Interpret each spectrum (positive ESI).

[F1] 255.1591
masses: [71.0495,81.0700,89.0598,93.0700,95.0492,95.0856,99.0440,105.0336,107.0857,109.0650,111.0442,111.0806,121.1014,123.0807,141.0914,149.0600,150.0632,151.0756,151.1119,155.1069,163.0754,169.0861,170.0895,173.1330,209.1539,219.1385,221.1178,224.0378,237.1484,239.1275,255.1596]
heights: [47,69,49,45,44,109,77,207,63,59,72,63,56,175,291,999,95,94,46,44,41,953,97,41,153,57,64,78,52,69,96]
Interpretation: Fragment formulas: 169.0861 C9H13O3+, 141.0914 C8H13O2+, 105.0336 C7H5O+. Ion C14H23O4+, likely [M+H]+ of C14H22O4; structure open. Retention 3.3 min.

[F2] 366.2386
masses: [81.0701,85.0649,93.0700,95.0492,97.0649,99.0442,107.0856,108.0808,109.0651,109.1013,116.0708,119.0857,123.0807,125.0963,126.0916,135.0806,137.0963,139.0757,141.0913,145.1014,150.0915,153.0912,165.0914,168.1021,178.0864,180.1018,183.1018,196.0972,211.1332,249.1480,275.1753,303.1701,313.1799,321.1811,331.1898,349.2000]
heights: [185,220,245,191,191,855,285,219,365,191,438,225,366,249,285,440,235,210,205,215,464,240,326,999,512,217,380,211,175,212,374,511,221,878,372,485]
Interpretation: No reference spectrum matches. Candidate ion formulas, none certain: C19H32N3O4+ (100% of fragment height). If right, neutral C19H31N3O4, [M+H]+. Precursor loses C2H7N to 321.1811, C3H9NO2 to 275.1753. Small ions: 150.0915 C9H12NO+, 135.0806 C9H11O+, 123.0807 C8H11O+, 116.0708 C5H10NO2+, 99.0442 C5H7O2+. Retention 3.3 min.

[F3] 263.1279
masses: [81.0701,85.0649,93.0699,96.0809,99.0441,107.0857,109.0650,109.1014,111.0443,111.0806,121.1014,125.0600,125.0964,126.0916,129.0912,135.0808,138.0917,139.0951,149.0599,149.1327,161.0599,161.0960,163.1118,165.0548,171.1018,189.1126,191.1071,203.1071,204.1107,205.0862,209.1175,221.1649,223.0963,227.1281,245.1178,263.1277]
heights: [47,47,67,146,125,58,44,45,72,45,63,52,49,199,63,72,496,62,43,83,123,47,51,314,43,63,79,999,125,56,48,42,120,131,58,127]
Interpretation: Best ion formula, uncertain: C15H19O4+. Another ion of the same compound would help confirm this. Retention 3.4 min.

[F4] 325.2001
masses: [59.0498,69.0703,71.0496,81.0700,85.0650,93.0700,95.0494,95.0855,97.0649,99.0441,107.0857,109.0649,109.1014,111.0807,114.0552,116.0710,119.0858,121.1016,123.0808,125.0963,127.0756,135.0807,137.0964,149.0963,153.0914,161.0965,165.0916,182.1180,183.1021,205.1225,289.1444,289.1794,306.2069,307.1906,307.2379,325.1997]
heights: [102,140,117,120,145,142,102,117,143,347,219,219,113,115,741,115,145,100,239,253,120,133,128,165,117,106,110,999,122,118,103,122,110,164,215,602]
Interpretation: Best ion formula, uncertain: C18H29O5+. A better scan would help confirm this. Retention 3.4 min.

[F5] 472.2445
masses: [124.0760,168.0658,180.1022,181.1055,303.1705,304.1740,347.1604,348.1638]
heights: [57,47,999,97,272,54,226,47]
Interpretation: Ion C25H34N3O6+, likely [M+H]+ of C25H33N3O6; structure open. A better scan would help confirm this. Retention 3.4 min.

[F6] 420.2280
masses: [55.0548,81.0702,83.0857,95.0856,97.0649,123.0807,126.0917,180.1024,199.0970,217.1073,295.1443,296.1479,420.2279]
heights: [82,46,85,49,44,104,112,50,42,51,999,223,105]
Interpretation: Best ion formula, uncertain: C25H30N3O3+. A better scan would help confirm this. Retention 3.4 min.

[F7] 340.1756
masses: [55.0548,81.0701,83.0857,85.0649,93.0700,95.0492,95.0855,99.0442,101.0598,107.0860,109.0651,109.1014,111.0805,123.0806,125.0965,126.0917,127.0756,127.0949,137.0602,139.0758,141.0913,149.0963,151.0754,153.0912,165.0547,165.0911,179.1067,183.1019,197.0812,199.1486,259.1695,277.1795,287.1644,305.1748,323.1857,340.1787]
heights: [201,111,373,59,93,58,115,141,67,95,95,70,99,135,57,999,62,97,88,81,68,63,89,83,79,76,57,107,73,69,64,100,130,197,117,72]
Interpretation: Best ion formula, uncertain: C17H26NO6+. Retention 3.4 min.

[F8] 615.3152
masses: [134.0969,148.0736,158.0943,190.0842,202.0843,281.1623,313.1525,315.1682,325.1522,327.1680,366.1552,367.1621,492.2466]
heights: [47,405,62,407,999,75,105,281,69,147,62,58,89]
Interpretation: [M+Na]+ of C33H44N4O6; best candidate, uncertain: Urobilinogen, CCC1=C(C)C(Cc2[nH]c(Cc3[nH]c(CC4NC(=O)C(C)=C4CC)c(C)c3CCC(=O)O)c(CCC(=O)O)c2C)NC1=O. Retention 3.4 min.
Ranked candidates for C33H44N4O6 [M+Na]+: 67% Urobilinogen, CCC1=C(C)C(Cc2[nH]c(Cc3[nH]c(CC4NC(=O)C(C)=C4CC)c(C)c3CCC(=O)O)c(CCC(=O)O)c2C)NC1=O; 8% CCC1=C(C)C(Cc2[nH]c(Cc3[nH]c(CC4NC(=O)C(CC)=C4C)c(C)c3CCC(=O)O)c(CCC(=O)O)c2C)NC1=O; 25% not listed

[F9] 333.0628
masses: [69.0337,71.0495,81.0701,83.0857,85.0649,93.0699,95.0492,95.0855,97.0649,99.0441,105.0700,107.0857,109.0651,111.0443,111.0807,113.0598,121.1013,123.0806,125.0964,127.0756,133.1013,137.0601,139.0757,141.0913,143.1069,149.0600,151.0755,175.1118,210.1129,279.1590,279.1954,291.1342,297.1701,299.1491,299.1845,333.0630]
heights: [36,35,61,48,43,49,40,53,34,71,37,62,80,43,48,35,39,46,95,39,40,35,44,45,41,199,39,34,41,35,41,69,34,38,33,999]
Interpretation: [M+Na]+ of C12H14N4O4S; best candidate, uncertain: Sulfadimethoxine, COc1cc(NS(=O)(=O)c2ccc(N)cc2)nc(OC)n1. Likely class: Benzene and substituted derivatives. Another ion of the same compound would help confirm this. Retention 3.4 min.

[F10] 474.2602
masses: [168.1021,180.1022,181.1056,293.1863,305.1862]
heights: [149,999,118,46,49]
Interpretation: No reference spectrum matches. Candidate ion formulas, none certain: C25H36N3O6+ (92% of fragment height). If right, neutral C25H35N3O6, [M+H]+. Retention 3.5 min.

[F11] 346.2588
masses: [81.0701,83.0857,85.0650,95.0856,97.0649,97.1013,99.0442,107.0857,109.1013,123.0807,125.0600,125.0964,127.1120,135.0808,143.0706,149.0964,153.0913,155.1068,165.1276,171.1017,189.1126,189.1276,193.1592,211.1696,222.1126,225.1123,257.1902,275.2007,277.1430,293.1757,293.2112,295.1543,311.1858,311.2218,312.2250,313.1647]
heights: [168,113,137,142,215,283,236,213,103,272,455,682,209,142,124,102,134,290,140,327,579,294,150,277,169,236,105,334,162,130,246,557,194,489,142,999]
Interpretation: Ion C18H36NO5+, likely [M+NH4]+ of C18H32O5; structure open. Retention 3.5 min.

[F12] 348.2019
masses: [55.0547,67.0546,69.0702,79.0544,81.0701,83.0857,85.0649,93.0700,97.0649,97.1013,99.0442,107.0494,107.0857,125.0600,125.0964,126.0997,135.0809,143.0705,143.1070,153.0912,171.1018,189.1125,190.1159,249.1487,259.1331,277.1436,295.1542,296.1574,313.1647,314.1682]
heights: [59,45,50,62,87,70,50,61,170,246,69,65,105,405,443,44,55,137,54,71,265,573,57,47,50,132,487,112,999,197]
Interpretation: Fragment formulas: 313.1647 C16H25O6+, 295.1542 C16H23O5+, 189.1125 C9H17O4+, 125.0964 C8H13O+. Best ion formula, uncertain: C16H30NO7+. Retention 3.5 min.

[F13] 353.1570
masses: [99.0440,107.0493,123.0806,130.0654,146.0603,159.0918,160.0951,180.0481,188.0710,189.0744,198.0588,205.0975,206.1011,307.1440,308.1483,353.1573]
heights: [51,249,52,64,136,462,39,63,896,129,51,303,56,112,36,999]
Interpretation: Composition C16H26NaO7+; not identified further. Another ion of the same compound would help confirm this. Retention 3.5 min.

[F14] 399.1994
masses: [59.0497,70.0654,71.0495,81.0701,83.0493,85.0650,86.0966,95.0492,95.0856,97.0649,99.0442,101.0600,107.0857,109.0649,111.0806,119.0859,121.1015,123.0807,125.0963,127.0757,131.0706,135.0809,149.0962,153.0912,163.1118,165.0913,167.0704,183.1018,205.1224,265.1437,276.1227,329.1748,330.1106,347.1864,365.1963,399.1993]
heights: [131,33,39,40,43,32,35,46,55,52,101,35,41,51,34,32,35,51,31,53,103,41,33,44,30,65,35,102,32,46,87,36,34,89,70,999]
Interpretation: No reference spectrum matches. Formula: undetermined. Small ions: 131.0706 C6H11O3+, 127.0757 C7H11O2+, 99.0442 C5H7O2+, 95.0856 C7H11+, 59.0497 C3H7O+. Retention 3.5 min.

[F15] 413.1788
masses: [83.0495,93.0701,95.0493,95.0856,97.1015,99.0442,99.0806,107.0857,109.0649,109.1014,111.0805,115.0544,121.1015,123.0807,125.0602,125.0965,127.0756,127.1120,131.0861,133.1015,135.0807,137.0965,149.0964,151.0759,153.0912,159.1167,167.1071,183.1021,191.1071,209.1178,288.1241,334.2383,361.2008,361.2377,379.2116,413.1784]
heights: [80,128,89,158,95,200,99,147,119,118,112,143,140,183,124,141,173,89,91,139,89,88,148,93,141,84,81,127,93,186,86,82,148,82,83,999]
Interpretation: Best ion formula, uncertain: C18H30NaO9+. Retention 3.5 min.

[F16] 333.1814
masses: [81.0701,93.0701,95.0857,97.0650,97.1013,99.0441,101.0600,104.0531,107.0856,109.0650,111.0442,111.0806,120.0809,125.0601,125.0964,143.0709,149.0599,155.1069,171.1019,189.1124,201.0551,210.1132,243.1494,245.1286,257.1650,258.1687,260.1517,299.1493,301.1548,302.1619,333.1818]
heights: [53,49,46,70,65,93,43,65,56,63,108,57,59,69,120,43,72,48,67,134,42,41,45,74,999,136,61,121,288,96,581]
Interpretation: Ion C18H25N2O4+, likely [M+H]+ of C18H24N2O4; structure open. A better scan would help confirm this. Retention 3.5 min.

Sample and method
Source: Homo sapiens
Instrument: Q Exactive
Study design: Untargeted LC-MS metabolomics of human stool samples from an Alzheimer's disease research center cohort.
Material: stool
Study: U19 Stanford ADRC Samples
Keywords: metabolomics, stool samples
